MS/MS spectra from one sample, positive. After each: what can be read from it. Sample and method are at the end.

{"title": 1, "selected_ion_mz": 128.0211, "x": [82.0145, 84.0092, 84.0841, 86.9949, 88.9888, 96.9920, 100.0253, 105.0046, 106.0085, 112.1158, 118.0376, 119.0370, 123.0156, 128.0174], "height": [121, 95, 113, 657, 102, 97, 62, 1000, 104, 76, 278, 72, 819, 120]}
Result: Losses from the precursor: CH2O2 to 82.0145. Small ions: 84.0092 C3H2NO2+. It comes off at 15 s.

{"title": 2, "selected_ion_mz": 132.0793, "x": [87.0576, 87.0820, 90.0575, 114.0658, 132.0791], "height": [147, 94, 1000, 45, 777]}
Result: Losses from the precursor: CH3NO to 87.0576. Small ions: 87.0820 C5H11O+. It comes off at 19 s.

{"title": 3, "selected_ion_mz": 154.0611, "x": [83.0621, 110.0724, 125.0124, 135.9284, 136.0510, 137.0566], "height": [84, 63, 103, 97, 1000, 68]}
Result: C6H8N3O2+; most likely C6H7N3O2 as [M+H]+. No structure assigned. This scan alone may not settle the call. It comes off at 20 s.
Fragment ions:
- m/z 110.0724 C5H8N3+ (loss of CO2)
- m/z 136.0510 C6H6N3O+ (loss of H2O)

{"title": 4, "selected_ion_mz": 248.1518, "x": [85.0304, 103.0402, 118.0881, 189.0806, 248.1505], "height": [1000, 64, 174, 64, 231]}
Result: Best ion formula, uncertain: C11H22NO5+. This scan alone may not settle the call. Much of the strong signal is not assigned to this ion. It comes off at 21 s.

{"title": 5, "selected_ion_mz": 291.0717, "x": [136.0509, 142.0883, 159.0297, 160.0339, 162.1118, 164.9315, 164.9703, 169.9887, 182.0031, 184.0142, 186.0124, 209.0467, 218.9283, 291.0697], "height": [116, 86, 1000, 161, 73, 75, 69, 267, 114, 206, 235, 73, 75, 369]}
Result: [M+Na]+ of C10H12N4O5; best candidate, uncertain: Inosine, O=c1nc[nH]c2c1ncn2C1OC(CO)C(O)C1O. Class: Purine nucleosides. This scan alone may not settle the call. It comes off at 21 s.
Possible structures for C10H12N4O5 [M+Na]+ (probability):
- Inosine, O=c1nc[nH]c2c1ncn2C1OC(CO)C(O)C1O (0.69)
- Allopurinol riboside, OCC1OC(n2ncc3c(O)ncnc32)C(O)C1O (0.04)
- not listed (0.27)
Fragment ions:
- m/z 136.0509 C6H6N3O+ (loss of C4H6NNaO4)
- m/z 186.0124 C3H5N3NaO5+ (loss of C7H7N)
- m/z 291.0697 precursor

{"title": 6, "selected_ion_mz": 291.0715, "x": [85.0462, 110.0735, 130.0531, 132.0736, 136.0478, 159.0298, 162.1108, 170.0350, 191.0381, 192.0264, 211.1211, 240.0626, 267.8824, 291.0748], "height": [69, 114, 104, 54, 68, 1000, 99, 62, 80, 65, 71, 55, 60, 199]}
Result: [M+Na]+ of C10H12N4O5; best candidate, uncertain: Inosine, O=c1nc[nH]c2c1ncn2C1OC(CO)C(O)C1O. Class: Purine nucleosides. This scan alone may not settle the call. It comes off at 24 s.
Possible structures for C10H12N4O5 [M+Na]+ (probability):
- Inosine, O=c1nc[nH]c2c1ncn2C1OC(CO)C(O)C1O (0.69)
- Allopurinol riboside, OCC1OC(n2ncc3c(O)ncnc32)C(O)C1O (0.04)
- not listed (0.27)
Fragment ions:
- m/z 136.0478 C4H7N3NaO+ (loss of C6H5NO4)
- m/z 192.0264 C7H7NNaO4+ (loss of C3H5N3O)
- m/z 240.0626 C9H10N3O5+ (loss of CH2NNa)

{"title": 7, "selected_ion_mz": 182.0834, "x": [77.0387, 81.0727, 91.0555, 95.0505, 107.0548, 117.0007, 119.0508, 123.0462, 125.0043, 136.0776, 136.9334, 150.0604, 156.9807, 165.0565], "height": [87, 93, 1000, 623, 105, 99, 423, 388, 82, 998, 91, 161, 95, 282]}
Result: Losses from the precursor: NH3 to 165.0565, CH2O2 to 136.0776. Small ions: 95.0505 C6H7O+. It comes off at 26 s.

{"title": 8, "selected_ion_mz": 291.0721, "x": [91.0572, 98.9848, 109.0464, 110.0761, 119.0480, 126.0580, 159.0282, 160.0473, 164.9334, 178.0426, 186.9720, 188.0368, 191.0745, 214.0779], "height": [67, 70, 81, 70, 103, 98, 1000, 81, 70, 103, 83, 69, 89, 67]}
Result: [M+Na]+ of C10H12N4O5; best candidate, uncertain: Inosine, O=c1nc[nH]c2c1ncn2C1OC(CO)C(O)C1O. Class: Purine nucleosides. This scan alone may not settle the call. It comes off at 27 s.
Possible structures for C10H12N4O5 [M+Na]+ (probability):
- Inosine, O=c1nc[nH]c2c1ncn2C1OC(CO)C(O)C1O (0.68)
- Allopurinol riboside, OCC1OC(n2ncc3c(O)ncnc32)C(O)C1O (0.04)
- not listed (0.28)
Fragment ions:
- m/z 159.0282 C5H4N4NaO+ (loss of C5H8O4)
- m/z 160.0473 C6H7N3NaO+ (loss of C4H5NO4)

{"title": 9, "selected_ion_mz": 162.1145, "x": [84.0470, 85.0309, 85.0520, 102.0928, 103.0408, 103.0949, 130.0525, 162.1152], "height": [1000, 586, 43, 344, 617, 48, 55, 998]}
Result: Losses from the precursor: C3H9N to 103.0408, C2H4O2 to 102.0928. Small ions: 102.0928 C5H12NO+. It comes off at 27 s.

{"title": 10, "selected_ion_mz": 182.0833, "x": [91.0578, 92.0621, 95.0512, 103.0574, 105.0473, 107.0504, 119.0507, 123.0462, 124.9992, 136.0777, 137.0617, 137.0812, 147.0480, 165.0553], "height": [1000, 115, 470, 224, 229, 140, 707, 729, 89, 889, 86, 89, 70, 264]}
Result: Best ion formula, uncertain: C9H12NO3+. This scan alone may not settle the call. Much of the strong signal is not assigned to this ion. It comes off at 28 s.

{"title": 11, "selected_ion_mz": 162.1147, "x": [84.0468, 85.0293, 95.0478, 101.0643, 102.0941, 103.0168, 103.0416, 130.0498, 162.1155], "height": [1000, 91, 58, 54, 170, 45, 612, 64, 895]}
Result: Losses from the precursor: C3H9N to 103.0416, C2H4O2 to 102.0941. It comes off at 29 s.

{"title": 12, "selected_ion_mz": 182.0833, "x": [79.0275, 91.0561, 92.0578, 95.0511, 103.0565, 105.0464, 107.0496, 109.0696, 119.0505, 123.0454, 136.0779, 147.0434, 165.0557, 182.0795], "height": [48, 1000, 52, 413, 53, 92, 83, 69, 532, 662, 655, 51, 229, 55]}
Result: Best ion formula, uncertain: C9H12NO3+. This scan alone may not settle the call. It comes off at 29 s.

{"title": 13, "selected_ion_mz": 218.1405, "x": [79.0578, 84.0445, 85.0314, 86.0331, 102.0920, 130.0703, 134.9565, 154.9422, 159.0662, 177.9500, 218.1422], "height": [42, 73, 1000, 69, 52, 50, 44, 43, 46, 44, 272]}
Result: Best ion formula, uncertain: C10H20NO4+. Much of the strong signal is not assigned to this ion. It comes off at 32 s.

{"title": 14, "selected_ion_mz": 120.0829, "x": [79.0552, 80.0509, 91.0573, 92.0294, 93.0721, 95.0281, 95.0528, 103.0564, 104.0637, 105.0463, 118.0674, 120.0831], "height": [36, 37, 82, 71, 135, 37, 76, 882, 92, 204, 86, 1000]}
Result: Best ion formula, uncertain: C5H14NS+. The call may need more than this one scan. It comes off at 33 s.
Fragment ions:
- m/z 91.0573 C4H11S+ (loss of CH3N)
- m/z 103.0564 C5H11S+ (loss of NH3)
- m/z 120.0831 precursor

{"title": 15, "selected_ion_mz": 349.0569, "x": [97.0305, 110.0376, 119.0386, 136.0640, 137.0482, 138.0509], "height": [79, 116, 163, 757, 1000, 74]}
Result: [M+H]+ of C10H13N4O8P; best candidate, uncertain: Inosine-5'-monophosphate, O=c1nc[nH]c2c1ncn2C1OC(COP(=O)(O)O)C(O)C1O. Class: Purine nucleotides. It comes off at 33 s.
Possible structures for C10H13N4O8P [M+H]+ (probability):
- Inosine-5'-monophosphate, O=c1nc[nH]c2c1ncn2C1OC(COP(=O)(O)O)C(O)C1O (0.66)
- not listed (0.34)

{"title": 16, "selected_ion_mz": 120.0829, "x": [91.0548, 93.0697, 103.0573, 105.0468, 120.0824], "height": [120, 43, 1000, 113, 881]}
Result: Losses from the precursor: NH3 to 103.0573. Small ions: 91.0548 C7H7+. It comes off at 34 s.

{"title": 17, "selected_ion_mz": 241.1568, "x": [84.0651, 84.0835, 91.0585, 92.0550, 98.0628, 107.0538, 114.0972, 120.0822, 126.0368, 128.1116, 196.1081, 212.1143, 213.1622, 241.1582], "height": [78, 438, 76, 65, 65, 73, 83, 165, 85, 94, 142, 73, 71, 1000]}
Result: Losses from the precursor: CO to 213.1622. It comes off at 37 s.

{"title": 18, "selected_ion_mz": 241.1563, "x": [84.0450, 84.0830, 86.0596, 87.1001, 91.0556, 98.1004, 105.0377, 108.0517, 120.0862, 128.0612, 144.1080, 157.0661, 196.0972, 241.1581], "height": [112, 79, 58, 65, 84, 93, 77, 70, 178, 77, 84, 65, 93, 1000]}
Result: Losses from the precursor: C2H7N to 196.0972. Small ions: 86.0596 C4H8NO+, 84.0450 C4H6NO+. It comes off at 37 s.

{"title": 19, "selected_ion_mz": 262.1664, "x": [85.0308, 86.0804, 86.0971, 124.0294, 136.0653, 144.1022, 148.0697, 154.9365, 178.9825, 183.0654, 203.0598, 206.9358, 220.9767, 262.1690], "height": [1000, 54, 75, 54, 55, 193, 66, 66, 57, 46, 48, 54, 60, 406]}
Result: The ion is C12H24NO5+. This scan alone may not settle the call. Much of the strong signal is not assigned to this ion. It comes off at 39 s.

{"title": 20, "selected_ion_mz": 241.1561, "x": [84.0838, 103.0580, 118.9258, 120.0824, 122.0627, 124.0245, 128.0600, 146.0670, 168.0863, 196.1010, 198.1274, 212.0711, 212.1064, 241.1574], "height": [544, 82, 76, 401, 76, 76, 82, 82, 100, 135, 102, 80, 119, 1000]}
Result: Best ion formula, uncertain: C12H21N2O3+. This scan alone may not settle the call. It comes off at 40 s.

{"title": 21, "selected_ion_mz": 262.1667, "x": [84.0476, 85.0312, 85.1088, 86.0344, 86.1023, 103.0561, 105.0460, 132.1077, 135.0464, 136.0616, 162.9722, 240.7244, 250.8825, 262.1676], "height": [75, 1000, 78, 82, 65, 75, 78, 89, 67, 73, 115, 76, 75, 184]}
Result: Best ion formula, uncertain: C12H24NO5+. This scan alone may not settle the call. Much of the strong signal is not assigned to this ion. It comes off at 40 s.

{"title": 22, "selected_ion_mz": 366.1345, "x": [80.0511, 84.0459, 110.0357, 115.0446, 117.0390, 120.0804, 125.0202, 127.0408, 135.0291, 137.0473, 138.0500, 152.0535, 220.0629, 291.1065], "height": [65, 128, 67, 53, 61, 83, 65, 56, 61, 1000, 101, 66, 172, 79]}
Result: Small ions: 84.0459 C4H6NO+, 80.0511 C5H6N+. It comes off at 42 s.

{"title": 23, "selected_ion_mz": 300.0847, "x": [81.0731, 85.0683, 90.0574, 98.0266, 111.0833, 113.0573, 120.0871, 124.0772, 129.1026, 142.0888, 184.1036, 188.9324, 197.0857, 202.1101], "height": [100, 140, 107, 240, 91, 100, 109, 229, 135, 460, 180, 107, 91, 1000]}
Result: C9H19NO8P+; most likely C9H18NO8P as [M+H]+. No structure assigned. Much of the strong signal is not assigned to this ion. It comes off at 49 s.

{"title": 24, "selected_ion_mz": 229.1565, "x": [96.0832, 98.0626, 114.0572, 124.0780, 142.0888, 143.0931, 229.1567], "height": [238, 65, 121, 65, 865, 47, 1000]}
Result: Best ion formula, uncertain: C11H21N2O3+. This scan alone may not settle the call. Much of the strong signal is not assigned to this ion. It comes off at 52 s.

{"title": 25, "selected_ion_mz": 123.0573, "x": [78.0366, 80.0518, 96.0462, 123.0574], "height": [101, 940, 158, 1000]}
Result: Losses from the precursor: HCN to 96.0462, HNCO to 80.0518, CH3NO to 78.0366. It comes off at 62 s.

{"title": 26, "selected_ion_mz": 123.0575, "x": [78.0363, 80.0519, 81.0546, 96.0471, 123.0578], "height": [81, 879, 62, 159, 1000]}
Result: Losses from the precursor: HCN to 96.0471, HNCO to 80.0519. It comes off at 63 s.

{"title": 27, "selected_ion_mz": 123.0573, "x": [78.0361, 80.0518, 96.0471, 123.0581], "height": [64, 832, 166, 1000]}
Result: Losses from the precursor: HCN to 96.0471, HNCO to 80.0518. It comes off at 65 s.

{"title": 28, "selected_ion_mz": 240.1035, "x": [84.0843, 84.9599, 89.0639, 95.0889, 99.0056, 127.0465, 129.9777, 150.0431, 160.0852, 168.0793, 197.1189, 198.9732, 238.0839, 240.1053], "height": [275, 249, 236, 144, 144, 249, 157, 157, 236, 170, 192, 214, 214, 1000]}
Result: Unknown. It comes off at 65 s.

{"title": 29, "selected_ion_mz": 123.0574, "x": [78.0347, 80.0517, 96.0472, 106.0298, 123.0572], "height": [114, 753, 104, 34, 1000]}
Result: Losses from the precursor: HCN to 96.0472, HNCO to 80.0517. Small ions: 78.0347 C5H4N+. It comes off at 66 s.

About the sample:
Organism: Mus musculus
MS platform: maXis
Material: heart tissue
Health: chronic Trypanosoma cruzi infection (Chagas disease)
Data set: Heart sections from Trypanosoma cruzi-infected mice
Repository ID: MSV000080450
